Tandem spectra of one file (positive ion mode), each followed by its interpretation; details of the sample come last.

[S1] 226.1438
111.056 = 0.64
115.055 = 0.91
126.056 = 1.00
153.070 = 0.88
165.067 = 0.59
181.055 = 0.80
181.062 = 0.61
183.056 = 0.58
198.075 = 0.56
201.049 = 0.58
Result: Ion formula probably C12H20NO3+. Some main peaks are unassigned, so the spectrum may be mixed. Retention 3.8 min. Energy setting: 15.

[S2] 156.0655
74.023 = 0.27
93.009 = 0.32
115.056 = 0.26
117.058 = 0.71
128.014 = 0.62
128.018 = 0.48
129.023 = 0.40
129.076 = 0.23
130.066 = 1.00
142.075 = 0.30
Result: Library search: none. No confident formula. Small ions: 74.023 C2H4NO2+. Retention 3.8 min. Energy setting: 15.

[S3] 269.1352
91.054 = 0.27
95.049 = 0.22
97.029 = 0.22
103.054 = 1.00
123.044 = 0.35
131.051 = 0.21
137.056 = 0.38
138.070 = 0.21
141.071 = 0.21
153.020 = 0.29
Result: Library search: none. No confident formula. Small ions: 141.071 C11H9+, 91.054 C7H7+. Retention 3.9 min. Energy setting: 15.

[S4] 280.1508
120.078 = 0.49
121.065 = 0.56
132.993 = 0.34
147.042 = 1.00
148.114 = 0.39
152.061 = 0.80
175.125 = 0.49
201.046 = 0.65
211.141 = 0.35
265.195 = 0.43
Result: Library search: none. No confident formula. Retention 3.9 min. Energy setting: 15.

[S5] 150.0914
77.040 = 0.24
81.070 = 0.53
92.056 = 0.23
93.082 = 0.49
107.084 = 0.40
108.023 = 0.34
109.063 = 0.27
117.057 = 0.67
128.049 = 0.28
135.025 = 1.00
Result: The ion is C9H12NO+. This scan alone may not settle the call. Some main peaks are unassigned, so the spectrum may be mixed. Retention 3.9 min. Energy setting: 15.

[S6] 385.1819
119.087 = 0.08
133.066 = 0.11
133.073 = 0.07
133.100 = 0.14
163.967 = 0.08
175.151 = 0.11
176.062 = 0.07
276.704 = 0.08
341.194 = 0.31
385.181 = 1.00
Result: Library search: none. No confident formula. Neutral losses: CO2 to 341.194. Retention 4.0 min. Energy setting: 15.

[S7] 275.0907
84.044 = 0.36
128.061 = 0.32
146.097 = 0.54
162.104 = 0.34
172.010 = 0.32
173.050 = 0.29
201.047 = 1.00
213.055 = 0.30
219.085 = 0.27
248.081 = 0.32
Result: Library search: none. No confident formula. Neutral losses: HCN to 248.081. Retention 4.2 min. Energy setting: 15.

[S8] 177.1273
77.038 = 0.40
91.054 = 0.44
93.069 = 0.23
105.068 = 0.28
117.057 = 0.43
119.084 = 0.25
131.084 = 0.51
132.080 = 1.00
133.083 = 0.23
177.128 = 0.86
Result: Ion formula probably C12H17O+. Some main peaks are unassigned, so the spectrum may be mixed. Retention 4.3 min. Energy setting: 15.

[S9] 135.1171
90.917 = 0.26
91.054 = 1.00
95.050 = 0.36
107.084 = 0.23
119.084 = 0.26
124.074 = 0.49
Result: The ion is C10H15+. Some main peaks are unassigned, so the spectrum may be mixed. Retention 4.3 min. Energy setting: 15.

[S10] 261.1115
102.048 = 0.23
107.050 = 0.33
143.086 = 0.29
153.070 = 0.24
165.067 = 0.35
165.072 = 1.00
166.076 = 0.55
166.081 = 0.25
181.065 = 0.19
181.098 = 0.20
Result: Ion formula probably C15H17O4+. Some main peaks are unassigned, so the spectrum may be mixed. Retention 4.5 min. Energy setting: 15.

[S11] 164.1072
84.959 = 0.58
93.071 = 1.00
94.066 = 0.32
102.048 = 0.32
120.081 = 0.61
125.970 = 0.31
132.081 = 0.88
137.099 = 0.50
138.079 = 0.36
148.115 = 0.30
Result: Ion formula probably C10H14NO+. (p = 0.77). Retention 4.6 min. Energy setting: 15.
Candidates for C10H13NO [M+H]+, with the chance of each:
0.11 4-(dimethylamino)-2-methylbenzaldehyde, Cc1cc(N(C)C)ccc1C=O
0.05 2-methyl-6-[(2S)-oxiran-2-yl]cyclohex-3-ene-1-carbonitrile, CC1C=CCC(C2CO2)C1C#N
0.04 2a,3,5,6,7,8-hexahydro-2H-cyclobuta[c]indol-1-one, O=C1CC2CN=C3CCCCC132
0.80 none of these
Peak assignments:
m/z 93.071 C7H9+ (C3H5NO lost)
m/z 94.066 C6H8N+ (C4H6O lost)
m/z 120.081 C8H10N+ (C2H4O lost)
m/z 132.081 C9H10N+ (CH4O lost)

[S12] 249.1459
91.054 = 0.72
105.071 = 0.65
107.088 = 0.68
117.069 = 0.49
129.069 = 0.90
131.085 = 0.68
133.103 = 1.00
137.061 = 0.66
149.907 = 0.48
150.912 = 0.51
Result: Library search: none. No confident formula. Retention 4.7 min. Energy setting: 15.

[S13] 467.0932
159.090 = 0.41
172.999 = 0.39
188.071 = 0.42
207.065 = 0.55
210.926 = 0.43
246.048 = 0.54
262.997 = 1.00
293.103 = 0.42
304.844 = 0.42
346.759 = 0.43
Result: Ion formula probably C22H20NaO10+. This ion alone may not settle the call. Retention 4.8 min. Energy setting: 15.

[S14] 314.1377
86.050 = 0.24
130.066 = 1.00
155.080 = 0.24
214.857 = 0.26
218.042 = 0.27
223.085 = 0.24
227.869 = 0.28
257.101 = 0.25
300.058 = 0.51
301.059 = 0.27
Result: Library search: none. No confident formula. Small ions: 130.066 C9H8N+. Retention 4.8 min. Energy setting: 15.

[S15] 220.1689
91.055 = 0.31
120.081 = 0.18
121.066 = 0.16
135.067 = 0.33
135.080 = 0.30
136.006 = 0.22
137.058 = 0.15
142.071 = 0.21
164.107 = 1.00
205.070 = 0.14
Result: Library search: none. Tentative formulas, best first: C14H22NO+ (61% of fragment height). The first would be C14H21NO as [M+H]+. Assuming C14H22NO+: fragments: 164.107 C10H14NO+, 135.080 C9H11O+, 121.066 C8H9O+, 120.081 C8H10N+, 91.055 C7H7+. Neutral losses: C4H8 to 164.107. Retention 4.8 min. Energy setting: 15.

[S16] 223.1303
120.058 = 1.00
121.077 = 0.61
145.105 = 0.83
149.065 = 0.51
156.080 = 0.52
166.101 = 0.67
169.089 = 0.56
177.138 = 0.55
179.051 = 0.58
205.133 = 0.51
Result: Ion formula probably C11H20NaO3+. This ion alone may not settle the call. Some main peaks are unassigned, so the spectrum may be mixed. Retention 4.9 min. Energy setting: 15.

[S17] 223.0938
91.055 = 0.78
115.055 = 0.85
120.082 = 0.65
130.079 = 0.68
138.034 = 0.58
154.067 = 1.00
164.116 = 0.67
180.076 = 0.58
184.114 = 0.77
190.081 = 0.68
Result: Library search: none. No confident formula. Retention 5.0 min. Energy setting: 15.

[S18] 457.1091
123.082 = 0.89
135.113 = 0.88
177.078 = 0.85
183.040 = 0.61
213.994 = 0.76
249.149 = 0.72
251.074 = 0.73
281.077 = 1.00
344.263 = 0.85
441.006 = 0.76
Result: Ion formula probably C21H22NaO10+. This scan alone may not settle the call. Some main peaks are unassigned, so the spectrum may be mixed. Retention 5.2 min. Energy setting: 15.

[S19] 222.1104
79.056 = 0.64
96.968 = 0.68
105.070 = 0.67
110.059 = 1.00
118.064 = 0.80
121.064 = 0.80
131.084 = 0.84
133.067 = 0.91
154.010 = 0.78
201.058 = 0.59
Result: Ion formula probably C10H17NNaO3+. This ion alone may not settle the call. Some main peaks are unassigned, so the spectrum may be mixed. Retention 5.3 min. Energy setting: 15.

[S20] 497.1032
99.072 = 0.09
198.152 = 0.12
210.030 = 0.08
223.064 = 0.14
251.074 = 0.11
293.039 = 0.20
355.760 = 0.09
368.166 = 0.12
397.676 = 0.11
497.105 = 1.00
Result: Ion formula probably C23H22NaO11+. This ion alone may not settle the call. Retention 5.4 min. Energy setting: 15.

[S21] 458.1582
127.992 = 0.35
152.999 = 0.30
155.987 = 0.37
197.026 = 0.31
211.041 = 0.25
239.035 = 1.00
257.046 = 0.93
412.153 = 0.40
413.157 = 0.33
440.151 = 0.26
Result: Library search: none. No confident formula. Neutral losses: CH2O2 to 412.153. Retention 5.4 min. Energy setting: 15.

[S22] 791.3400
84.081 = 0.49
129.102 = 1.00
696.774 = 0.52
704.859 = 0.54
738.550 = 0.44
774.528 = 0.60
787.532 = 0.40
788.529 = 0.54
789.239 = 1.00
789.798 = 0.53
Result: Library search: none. No confident formula. Small ions: 84.081 C5H10N+. The spectrum may be mixed. Retention 5.6 min. Energy setting: 15.

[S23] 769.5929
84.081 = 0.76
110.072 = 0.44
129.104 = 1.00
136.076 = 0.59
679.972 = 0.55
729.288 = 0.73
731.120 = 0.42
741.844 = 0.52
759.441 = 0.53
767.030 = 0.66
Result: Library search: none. No confident formula. Small ions: 129.104 C6H13N2O+, 84.081 C5H10N+. The spectrum may be mixed. Retention 5.7 min. Energy setting: 15.

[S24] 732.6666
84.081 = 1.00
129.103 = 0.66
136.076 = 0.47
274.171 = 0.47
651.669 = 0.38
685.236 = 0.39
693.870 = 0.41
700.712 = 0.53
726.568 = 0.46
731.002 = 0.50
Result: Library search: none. No confident formula. Small ions: 84.081 C5H10N+. The spectrum may be mixed. Retention 5.7 min. Energy setting: 15.

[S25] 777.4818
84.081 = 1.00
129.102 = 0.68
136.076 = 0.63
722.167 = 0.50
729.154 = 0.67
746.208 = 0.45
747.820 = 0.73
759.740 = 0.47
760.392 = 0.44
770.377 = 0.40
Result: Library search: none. No confident formula. Small ions: 84.081 C5H10N+. The spectrum may be mixed. Retention 5.8 min. Energy setting: 15.

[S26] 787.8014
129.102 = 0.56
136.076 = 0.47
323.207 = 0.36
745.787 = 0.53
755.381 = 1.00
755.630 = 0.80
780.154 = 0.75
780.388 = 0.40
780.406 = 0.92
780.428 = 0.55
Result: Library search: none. No confident formula. Neutral losses: C2H2O to 745.787. The spectrum may be mixed. Retention 5.8 min. Energy setting: 15.

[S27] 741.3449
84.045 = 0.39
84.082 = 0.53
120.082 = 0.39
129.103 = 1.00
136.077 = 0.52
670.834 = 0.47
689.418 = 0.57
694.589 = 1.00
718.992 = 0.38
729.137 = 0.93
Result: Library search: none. No confident formula. Small ions: 120.082 C8H10N+, 84.082 C5H10N+, 84.045 C4H6NO+. The spectrum may be mixed. Retention 5.9 min. Energy setting: 15.

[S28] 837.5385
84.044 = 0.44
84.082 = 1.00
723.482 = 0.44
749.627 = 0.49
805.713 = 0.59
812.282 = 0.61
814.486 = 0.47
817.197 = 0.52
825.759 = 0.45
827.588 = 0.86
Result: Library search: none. No confident formula. Small ions: 84.082 C5H10N+. The spectrum may be mixed. Retention 5.9 min. Energy setting: 15.

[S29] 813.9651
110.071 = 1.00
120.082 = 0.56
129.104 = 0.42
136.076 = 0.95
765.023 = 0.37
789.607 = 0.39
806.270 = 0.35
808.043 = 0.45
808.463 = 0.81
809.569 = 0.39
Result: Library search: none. No confident formula. Small ions: 129.104 C6H13N2O+. The spectrum may be mixed. Retention 6.2 min. Energy setting: 15.

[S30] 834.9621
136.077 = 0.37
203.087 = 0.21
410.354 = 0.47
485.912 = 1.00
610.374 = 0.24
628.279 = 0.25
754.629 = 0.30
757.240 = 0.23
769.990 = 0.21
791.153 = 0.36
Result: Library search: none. No confident formula. The spectrum may be mixed. Retention 6.2 min. Energy setting: 15.

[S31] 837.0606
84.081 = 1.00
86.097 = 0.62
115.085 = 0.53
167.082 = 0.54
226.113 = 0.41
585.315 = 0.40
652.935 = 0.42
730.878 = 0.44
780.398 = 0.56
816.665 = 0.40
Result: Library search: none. No confident formula. Small ions: 86.097 C5H12N+, 84.081 C5H10N+. The spectrum may be mixed. Retention 6.3 min. Energy setting: 15.

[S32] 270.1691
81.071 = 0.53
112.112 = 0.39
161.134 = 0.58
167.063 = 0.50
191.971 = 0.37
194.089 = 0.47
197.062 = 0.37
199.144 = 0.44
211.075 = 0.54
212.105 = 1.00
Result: Ion formula probably C14H24NO4+. This scan alone may not settle the call. Some main peaks are unassigned, so the spectrum may be mixed. Retention 6.4 min. Energy setting: 15.

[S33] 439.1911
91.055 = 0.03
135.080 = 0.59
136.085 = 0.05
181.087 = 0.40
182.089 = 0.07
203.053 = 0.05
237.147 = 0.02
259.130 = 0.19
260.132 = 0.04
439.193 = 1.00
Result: Ion formula probably C20H32NaO9+. (p = 0.68). Retention 6.4 min. Energy setting: 15.
Peak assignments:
m/z 91.055 C7H7+
m/z 135.080 C9H11O+
m/z 181.087 C10H13O3+
m/z 203.053 C6H12NaO6+
m/z 259.130 C14H20NaO3+ (C6H12O6 lost)
m/z 439.193 C20H32NaO9+ precursor

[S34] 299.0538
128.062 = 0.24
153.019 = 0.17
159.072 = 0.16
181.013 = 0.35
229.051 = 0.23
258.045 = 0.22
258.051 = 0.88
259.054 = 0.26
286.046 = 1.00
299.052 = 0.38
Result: Ion formula probably C16H11O6+. (p = 0.85). Retention 6.4 min. Energy setting: 15.
Peak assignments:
m/z 153.019 C7H5O4+ (C9H6O2 lost)
m/z 181.013 C8H5O5+ (C8H6O lost)
m/z 229.051 C13H9O4+ (C3H2O2 lost)
m/z 299.052 C16H11O6+ precursor

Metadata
Acquired on: Waters SYNAPT G2-S
